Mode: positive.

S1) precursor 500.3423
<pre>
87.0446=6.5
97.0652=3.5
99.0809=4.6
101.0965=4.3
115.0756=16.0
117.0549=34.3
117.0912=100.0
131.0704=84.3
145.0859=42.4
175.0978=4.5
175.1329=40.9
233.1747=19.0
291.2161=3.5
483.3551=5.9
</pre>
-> Likely formula C23H46O10 ([M+NH4]+, ion C23H50NO10+). It comes off at 7.8 min.
Peaks:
233.1747: C12H25O4+
175.1329: C9H19O3+
145.0859: C7H13O3+
131.0704: C6H11O3+
117.0912: C6H13O2+
117.0549: C5H9O3+
115.0756: C6H11O2+
101.0965: C6H13O+
99.0809: C6H11O+
87.0446: C4H7O2+

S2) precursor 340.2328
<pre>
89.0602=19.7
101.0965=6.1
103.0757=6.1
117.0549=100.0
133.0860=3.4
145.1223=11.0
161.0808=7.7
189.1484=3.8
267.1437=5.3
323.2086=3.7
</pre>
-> Likely CCCCOCCOCCOCCOCCOCC(=O)OC (C15H30O7, [M+NH4]+). It comes off at 7.2 min.
Candidates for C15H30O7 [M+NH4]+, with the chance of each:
CCCCOCCOCCOCCOCCOCC(=O)OC: 0.73
not listed: 0.27
Peaks:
267.1437: C11H23O7+ (C4H11N lost)
161.0808: C7H13O4+ (C8H21NO3 lost)
145.1223: C8H17O2+ (C7H17NO5 lost)
117.0549: C5H9O3+
103.0757: C5H11O2+
101.0965: C6H13O+
89.0602: C4H9O2+

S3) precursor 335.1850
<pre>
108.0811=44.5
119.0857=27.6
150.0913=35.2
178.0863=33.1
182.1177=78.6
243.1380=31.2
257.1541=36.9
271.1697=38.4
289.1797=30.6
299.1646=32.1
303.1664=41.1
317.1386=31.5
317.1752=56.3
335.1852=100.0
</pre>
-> Ion formula probably C19H27O5+. It comes off at 7.2 min.
Peaks:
335.1852: C19H27O5+ precursor
317.1752: C19H25O4+ (H2O lost)
299.1646: C19H23O3+ (2 H2O lost)
289.1797: C18H25O3+ (CH2O2 lost)
271.1697: C18H23O2+ (CH2O2 + H2O lost)
257.1541: C17H21O2+ (C2H6O3 lost)
243.1380: C16H19O2+ (C3H8O3 lost)
119.0857: C9H11+

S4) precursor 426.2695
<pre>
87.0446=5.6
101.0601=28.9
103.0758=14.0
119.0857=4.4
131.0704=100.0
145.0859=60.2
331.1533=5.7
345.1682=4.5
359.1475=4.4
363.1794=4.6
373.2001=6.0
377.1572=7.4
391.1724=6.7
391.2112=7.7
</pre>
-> Likely formula C19H36O9 ([M+NH4]+, ion C19H40NO9+). It comes off at 7.8 min.
Peaks:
145.0859: C7H13O3+
131.0704: C6H11O3+
119.0857: C9H11+
103.0758: C5H11O2+
101.0601: C5H9O2+
87.0446: C4H7O2+

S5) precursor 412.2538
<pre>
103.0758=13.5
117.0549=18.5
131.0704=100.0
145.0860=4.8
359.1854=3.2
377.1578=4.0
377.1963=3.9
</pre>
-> Likely formula C18H34O9 ([M+NH4]+, ion C18H38NO9+). It comes off at 7.1 min.
Peaks:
145.0860: C7H13O3+
131.0704: C6H11O3+
117.0549: C5H9O3+
103.0758: C5H11O2+

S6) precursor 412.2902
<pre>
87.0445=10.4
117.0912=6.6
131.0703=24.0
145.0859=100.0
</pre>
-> Likely formula C19H38O8 ([M+NH4]+, ion C19H42NO8+). It comes off at 7.6 min.
Candidates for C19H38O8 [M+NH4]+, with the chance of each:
CCCCOCCOCCOCCOCCOCCOCCC(=O)OCC: 0.46
CCC(C)COCCOCCOCCOCCOCCOCCC(=O)OC: 0.04
not listed: 0.50
Peaks:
145.0859: C7H13O3+
131.0703: C6H11O3+
117.0912: C6H13O2+
87.0445: C4H7O2+

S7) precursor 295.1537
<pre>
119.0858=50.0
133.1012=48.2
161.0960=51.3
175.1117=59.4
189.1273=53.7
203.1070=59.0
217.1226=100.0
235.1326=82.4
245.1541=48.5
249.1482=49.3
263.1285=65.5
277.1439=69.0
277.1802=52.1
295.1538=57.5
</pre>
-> Likely formula C16H22O5 ([M+H]+, ion C16H23O5+). This scan alone may not settle the call. It comes off at 7.9 min.
Peaks:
295.1538: C16H23O5+ precursor
277.1439: C16H21O4+ (H2O lost)
263.1285: C15H19O4+ (CH4O lost)
249.1482: C15H21O3+ (CH2O2 lost)
235.1326: C14H19O3+ (C2H4O2 lost)
217.1226: C14H17O2+ (C2H6O3 lost)
203.1070: C13H15O2+ (C3H8O3 lost)
189.1273: C13H17O+ (C3H6O4 lost)
175.1117: C12H15O+ (C4H8O4 lost)
161.0960: C11H13O+ (C5H10O4 lost)
119.0858: C9H11+ (C7H12O5 lost)

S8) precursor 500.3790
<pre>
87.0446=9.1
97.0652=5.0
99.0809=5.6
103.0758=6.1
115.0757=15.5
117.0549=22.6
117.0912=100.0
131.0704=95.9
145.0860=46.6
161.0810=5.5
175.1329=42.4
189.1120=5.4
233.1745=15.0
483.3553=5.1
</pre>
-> [M+NH4]+ of C24H50O9; probably PPG (8), CC(O)COC(C)COC(C)COC(C)COC(C)COC(C)COC(C)COC(C)CO or a near isomer. It comes off at 7.6 min.
Candidates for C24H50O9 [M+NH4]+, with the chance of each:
PPG (8), CC(O)COC(C)COC(C)COC(C)COC(C)COC(C)COC(C)COC(C)CO: 0.22
OCCCOCCCOCCCOCCCOCCCOCCCOCCCOCCCO: 0.10
not listed: 0.68
Peaks:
233.1745: C12H25O4+
189.1120: C9H17O4+
175.1329: C9H19O3+
161.0810: C7H13O4+
145.0860: C7H13O3+
131.0704: C6H11O3+
117.0912: C6H13O2+
117.0549: C5H9O3+
115.0757: C6H11O2+
103.0758: C5H11O2+
99.0809: C6H11O+
97.0652: C6H9O+
87.0446: C4H7O2+

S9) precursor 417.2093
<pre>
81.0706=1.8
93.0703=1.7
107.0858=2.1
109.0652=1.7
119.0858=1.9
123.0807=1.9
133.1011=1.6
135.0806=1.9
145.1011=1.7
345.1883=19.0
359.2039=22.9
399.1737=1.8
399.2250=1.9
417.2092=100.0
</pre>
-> Likely formula C18H34O9 ([M+Na]+, ion C18H34NaO9+). Likely class: Carboxylic acids and derivatives. This scan alone may not settle the call. It comes off at 7.2 min.
Candidates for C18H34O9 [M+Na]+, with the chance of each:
O=C(O)CCOCCCOCCCOCCCOCCCOCCC(=O)O (in silico): 0.12
C=CCOCCOCCOCCOCCOCCOCCOCCC(=O)O: 0.06
not listed: 0.82
Peaks:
417.2092: C18H34NaO9+ precursor
359.2039: C16H32NaO7+ (C2H2O2 lost)
345.1883: C15H30NaO7+ (C3H4O2 lost)
145.1011: C11H13+
123.0807: C8H11O+
119.0858: C9H11+
109.0652: C7H9O+
107.0858: C8H11+
93.0703: C7H9+
81.0706: C6H9+

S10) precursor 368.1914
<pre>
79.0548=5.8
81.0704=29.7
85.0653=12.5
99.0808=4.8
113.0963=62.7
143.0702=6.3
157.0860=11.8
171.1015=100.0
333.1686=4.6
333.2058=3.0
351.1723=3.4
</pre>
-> Likely formula C15H26O9 ([M+NH4]+, ion C15H30NO9+). It comes off at 8.0 min.
Candidates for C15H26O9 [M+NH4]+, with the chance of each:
2,2-bis(ethoxycarbonyloxymethyl)butyl ethyl carbonate, CCOC(=O)OCC(CC)(COC(=O)OCC)COC(=O)OCC: 0.15
not listed: 0.85
Peaks:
171.1015: C9H15O3+ (C6H15NO6 lost)
157.0860: C8H13O3+
143.0702: C7H11O3+
113.0963: C7H13O+
99.0808: C6H11O+
85.0653: C5H9O+
81.0704: C6H9+
79.0548: C6H7+

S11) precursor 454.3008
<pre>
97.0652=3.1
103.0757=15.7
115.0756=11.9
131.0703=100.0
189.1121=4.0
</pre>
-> Ion formula probably C21H44NO9+. It comes off at 7.4 min.
Peaks:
131.0703: C6H11O3+
115.0756: C6H11O2+
103.0757: C5H11O2+

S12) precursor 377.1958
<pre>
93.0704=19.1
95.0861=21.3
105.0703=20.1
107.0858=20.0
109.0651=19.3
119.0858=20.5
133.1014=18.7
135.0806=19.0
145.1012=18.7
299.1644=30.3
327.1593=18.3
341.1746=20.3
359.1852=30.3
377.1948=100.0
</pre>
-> Likely formula C21H28O6 ([M+H]+, ion C21H29O6+). It comes off at 7.5 min.
Peaks:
377.1948: C21H29O6+ precursor
359.1852: C21H27O5+ (H2O lost)
341.1746: C21H25O4+ (2 H2O lost)
327.1593: C20H23O4+ (CH6O2 lost)
299.1644: C19H23O3+ (C2H6O3 lost)
145.1012: C11H13+
119.0858: C9H11+
109.0651: C7H9O+
107.0858: C8H11+
105.0703: C8H9+
95.0861: C7H11+
93.0704: C7H9+

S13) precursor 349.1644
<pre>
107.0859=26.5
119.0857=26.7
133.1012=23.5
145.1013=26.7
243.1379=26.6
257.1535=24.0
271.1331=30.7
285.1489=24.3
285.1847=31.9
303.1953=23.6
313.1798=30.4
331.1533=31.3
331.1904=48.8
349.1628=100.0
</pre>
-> Likely formula C19H24O6 ([M+H]+, ion C19H25O6+). It comes off at 7.5 min.
Peaks:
349.1628: C19H25O6+ precursor
331.1533: C19H23O5+ (H2O lost)
285.1489: C18H21O3+ (CH2O2 + H2O lost)
271.1331: C17H19O3+ (C2H6O3 lost)
257.1535: C17H21O2+ (C2H4O4 lost)
243.1379: C16H19O2+ (C3H6O4 lost)
145.1013: C11H13+
119.0857: C9H11+
107.0859: C8H11+

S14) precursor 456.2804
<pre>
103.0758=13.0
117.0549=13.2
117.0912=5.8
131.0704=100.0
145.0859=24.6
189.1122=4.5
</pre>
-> Likely formula C20H38O10 ([M+NH4]+, ion C20H42NO10+). It comes off at 7.3 min.
Peaks:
189.1122: C9H17O4+
145.0859: C7H13O3+
131.0704: C6H11O3+
117.0912: C6H13O2+
117.0549: C5H9O3+
103.0758: C5H11O2+

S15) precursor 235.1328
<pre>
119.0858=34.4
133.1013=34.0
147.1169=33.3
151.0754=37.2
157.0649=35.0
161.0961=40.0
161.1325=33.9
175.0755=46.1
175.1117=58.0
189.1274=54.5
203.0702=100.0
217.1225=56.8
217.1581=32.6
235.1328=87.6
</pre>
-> Ion formula C14H19O3+; adduct and structure open. It comes off at 7.4 min.
Peaks:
235.1328: C14H19O3+ precursor
217.1225: C14H17O2+ (H2O lost)
189.1274: C13H17O+ (CH2O2 lost)
175.1117: C12H15O+ (C2H4O2 lost)
175.0755: C11H11O2+ (C3H8O lost)
161.1325: C12H17+ (C2H2O3 lost)
161.0961: C11H13O+ (C3H6O2 lost)
157.0649: C11H9O+ (C3H10O2 lost)
151.0754: C9H11O2+ (C5H8O lost)
147.1169: C11H15+ (C3H4O3 lost)
119.0858: C9H11+ (C5H8O3 lost)

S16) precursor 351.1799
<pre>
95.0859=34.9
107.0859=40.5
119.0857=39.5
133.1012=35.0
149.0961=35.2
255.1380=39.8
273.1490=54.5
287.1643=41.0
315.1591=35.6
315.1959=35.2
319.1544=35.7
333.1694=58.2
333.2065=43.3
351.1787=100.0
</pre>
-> Likely formula C19H26O6 ([M+H]+, ion C19H27O6+). It comes off at 7.4 min.
Peaks:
351.1787: C19H27O6+ precursor
333.1694: C19H25O5+ (H2O lost)
319.1544: C18H23O5+ (CH4O lost)
315.1591: C19H23O4+ (2 H2O lost)
287.1643: C18H23O3+ (CH2O2 + H2O lost)
273.1490: C17H21O3+ (C2H6O3 lost)
255.1380: C17H19O2+ (C2H8O4 lost)
149.0961: C10H13O+
119.0857: C9H11+
107.0859: C8H11+
95.0859: C7H11+

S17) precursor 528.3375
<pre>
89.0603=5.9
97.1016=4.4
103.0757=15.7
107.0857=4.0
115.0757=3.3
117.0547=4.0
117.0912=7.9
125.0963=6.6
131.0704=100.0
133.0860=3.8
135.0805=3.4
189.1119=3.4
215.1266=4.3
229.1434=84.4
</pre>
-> Likely formula C24H46O11 ([M+NH4]+, ion C24H50NO11+). It comes off at 7.8 min.
Peaks:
229.1434: C12H21O4+
131.0704: C6H11O3+
125.0963: C8H13O+
117.0912: C6H13O2+
107.0857: C8H11+
103.0757: C5H11O2+
97.1016: C7H13+
89.0603: C4H9O2+

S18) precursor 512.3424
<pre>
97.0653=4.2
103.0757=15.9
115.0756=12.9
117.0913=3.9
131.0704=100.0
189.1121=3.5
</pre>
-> Ion formula probably C24H50NO10+. It comes off at 8.1 min.
Peaks:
131.0704: C6H11O3+
115.0756: C6H11O2+
103.0757: C5H11O2+
97.0653: C6H9O+

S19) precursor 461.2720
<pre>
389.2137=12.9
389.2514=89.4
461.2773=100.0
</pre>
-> Tentative formulas, best first: C27H41O4S+, score 0.33; C21H42NaO9+, score 0.26. It comes off at 7.1 min.

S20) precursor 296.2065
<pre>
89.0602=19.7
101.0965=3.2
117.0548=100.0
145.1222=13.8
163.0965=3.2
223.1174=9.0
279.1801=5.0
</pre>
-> [M+NH4]+ of C13H26O6; best candidate, uncertain: methyl 2-[2-[2-(2-butoxyethoxy)ethoxy]ethoxy]acetate, CCCCOCCOCCOCCOCC(=O)OC. It comes off at 7.2 min.
Candidates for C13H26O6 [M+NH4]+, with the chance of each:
methyl 2-[2-[2-(2-butoxyethoxy)ethoxy]ethoxy]acetate, CCCCOCCOCCOCCOCC(=O)OC: 0.66
not listed: 0.34
Peaks:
279.1801: C13H27O6+ (NH3 lost)
223.1174: C9H19O6+ (C4H11N lost)
145.1222: C8H17O2+ (C5H13NO4 lost)
117.0548: C5H9O3+ (C8H21NO3 lost)
89.0602: C4H9O2+

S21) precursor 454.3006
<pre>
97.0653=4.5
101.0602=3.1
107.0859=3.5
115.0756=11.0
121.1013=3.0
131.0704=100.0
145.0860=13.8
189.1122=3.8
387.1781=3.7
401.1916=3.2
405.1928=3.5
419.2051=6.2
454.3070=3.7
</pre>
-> Tentative formulas, best first: C21H44NO9+, score 0.79. If right, neutral C21H40O9, [M+NH4]+. If C21H44NO9+: fragment formulas: 145.0860 C7H13O3+, 131.0704 C6H11O3+, 115.0756 C6H11O2+, 97.0653 C6H9O+. It comes off at 8.1 min.

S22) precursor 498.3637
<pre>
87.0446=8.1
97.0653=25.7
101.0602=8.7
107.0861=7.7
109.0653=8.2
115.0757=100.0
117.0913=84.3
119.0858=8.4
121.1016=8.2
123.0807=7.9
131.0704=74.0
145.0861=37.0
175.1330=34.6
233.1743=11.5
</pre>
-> Likely formula C24H48O9 ([M+NH4]+, ion C24H52NO9+). It comes off at 8.0 min.
Peaks:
233.1743: C12H25O4+
175.1330: C9H19O3+
145.0861: C7H13O3+
131.0704: C6H11O3+
123.0807: C8H11O+
119.0858: C9H11+
117.0913: C6H13O2+
115.0757: C6H11O2+
109.0653: C7H9O+
107.0861: C8H11+
101.0602: C5H9O2+
97.0653: C6H9O+
87.0446: C4H7O2+

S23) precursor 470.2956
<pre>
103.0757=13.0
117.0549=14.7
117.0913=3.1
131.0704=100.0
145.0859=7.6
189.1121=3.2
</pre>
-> Likely formula C21H40O10 ([M+NH4]+, ion C21H44NO10+). This scan alone may not settle the call. It comes off at 7.9 min.
Candidates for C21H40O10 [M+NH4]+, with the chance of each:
C=COCCOCCOCCOCCOCCOCCOCCOCCC(=O)OCC: 0.14
not listed: 0.86
Peaks:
145.0859: C7H13O3+
131.0704: C6H11O3+
117.0549: C5H9O3+
103.0757: C5H11O2+

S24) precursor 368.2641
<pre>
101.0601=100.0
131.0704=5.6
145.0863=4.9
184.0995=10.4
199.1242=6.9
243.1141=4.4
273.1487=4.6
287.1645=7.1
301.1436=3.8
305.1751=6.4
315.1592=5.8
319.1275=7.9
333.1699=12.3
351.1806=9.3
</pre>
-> Likely formula C17H34O7 ([M+NH4]+, ion C17H38NO7+). It comes off at 7.2 min.
Peaks:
145.0863: C7H13O3+
131.0704: C6H11O3+
101.0601: C5H9O2+

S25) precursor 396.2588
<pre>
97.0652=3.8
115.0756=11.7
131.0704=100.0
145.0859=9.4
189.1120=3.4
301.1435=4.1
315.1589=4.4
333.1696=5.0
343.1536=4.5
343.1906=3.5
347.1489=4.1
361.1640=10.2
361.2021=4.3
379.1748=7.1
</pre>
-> Ion formula probably C18H38NO8+. It comes off at 7.2 min.
Peaks:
145.0859: C7H13O3+
131.0704: C6H11O3+
115.0756: C6H11O2+

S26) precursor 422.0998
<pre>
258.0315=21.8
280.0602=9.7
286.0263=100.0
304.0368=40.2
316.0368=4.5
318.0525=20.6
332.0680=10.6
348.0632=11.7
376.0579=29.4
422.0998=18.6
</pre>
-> [M+H]+ of C20H20ClNO7; best candidate, uncertain: O-Des[2-aminoethyl]-O-carboxymethyl dehydroamlodipine, CCOC(=O)c1c(COCC(=O)O)nc(C)c(C(=O)OC)c1-c1ccccc1Cl. It comes off at 7.2 min.
Candidates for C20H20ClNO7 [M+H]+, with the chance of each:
O-Des[2-aminoethyl]-O-carboxymethyl dehydroamlodipine, CCOC(=O)c1c(COCC(=O)O)nc(C)c(C(=O)OC)c1-c1ccccc1Cl: 0.65
CCOC(=O)c1c(COCC(=O)OC)nc(C)c(C(=O)O)c1-c1ccccc1Cl (in silico): 0.03
not listed: 0.32
Peaks:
422.0998: C20H21ClNO7+ precursor
376.0579: C18H15ClNO6+ (C2H6O lost)
348.0632: C17H15ClNO5+ (C3H6O2 lost)
332.0680: C17H15ClNO4+ (C3H6O3 lost)
318.0525: C16H13ClNO4+ (C4H8O3 lost)
316.0368: C16H11ClNO4+ (C4H10O3 lost)
304.0368: C15H11ClNO4+ (C5H10O3 lost)
286.0263: C15H9ClNO3+ (C5H12O4 lost)
258.0315: C14H9ClNO2+ (C6H12O5 lost)

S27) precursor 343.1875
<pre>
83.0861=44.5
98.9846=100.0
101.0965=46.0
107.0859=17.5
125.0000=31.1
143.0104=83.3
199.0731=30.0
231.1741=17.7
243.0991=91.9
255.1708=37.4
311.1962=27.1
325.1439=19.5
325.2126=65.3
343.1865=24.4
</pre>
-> [M+H]+ of C14H31O7P; a weak lead is bis(2-butoxyethyl) 2-hydroxyethyl phosphate, CCCCOCCOP(=O)(OCCO)OCCOCCCC or something close to it. It comes off at 8.1 min.
Candidates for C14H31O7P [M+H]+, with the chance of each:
bis(2-butoxyethyl) 2-hydroxyethyl phosphate, CCCCOCCOP(=O)(OCCO)OCCOCCCC: 0.22
not listed: 0.78
Peaks:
343.1865: C14H32O7P+ precursor
243.0991: C8H20O6P+ (C6H12O lost)
199.0731: C6H16O5P+ (C8H16O2 lost)
143.0104: C2H8O5P+
125.0000: C2H6O4P+
107.0859: C8H11+
101.0965: C6H13O+
98.9846: H4O4P+
83.0861: C6H11+

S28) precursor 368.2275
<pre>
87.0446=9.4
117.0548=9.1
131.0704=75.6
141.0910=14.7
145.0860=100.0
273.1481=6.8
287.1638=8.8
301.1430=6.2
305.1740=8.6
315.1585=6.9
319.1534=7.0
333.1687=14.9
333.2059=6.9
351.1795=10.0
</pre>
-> Ion formula probably C16H34NO8+. This scan alone may not settle the call. It comes off at 7.8 min.
Peaks:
145.0860: C7H13O3+
141.0910: C8H13O2+
131.0704: C6H11O3+
117.0548: C5H9O3+
87.0446: C4H7O2+

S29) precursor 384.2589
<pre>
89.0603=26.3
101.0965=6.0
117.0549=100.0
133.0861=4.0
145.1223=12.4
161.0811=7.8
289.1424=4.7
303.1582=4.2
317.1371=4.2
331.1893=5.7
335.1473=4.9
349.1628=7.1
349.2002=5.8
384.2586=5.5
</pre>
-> [M+NH4]+ of C17H34O8; best candidate, uncertain: CCCCOCCOCCOCCOCCOCCOCC(=O)OC. Likely class: Carboxylic acids and derivatives. It comes off at 7.3 min.
Candidates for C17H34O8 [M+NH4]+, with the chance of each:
CCCCOCCOCCOCCOCCOCCOCC(=O)OC: 0.53
not listed: 0.47
Peaks:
384.2586: C17H38NO8+ precursor
161.0811: C7H13O4+
145.1223: C8H17O2+
117.0549: C5H9O3+
101.0965: C6H13O+
89.0603: C4H9O2+

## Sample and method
Source given for the study: environmental samples
Mass spectrometer: Q Exactive
Preparation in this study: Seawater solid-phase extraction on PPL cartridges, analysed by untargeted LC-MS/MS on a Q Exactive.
Extract: PPL solid-phase extraction
Material: coastal sea water DOM
Dataset: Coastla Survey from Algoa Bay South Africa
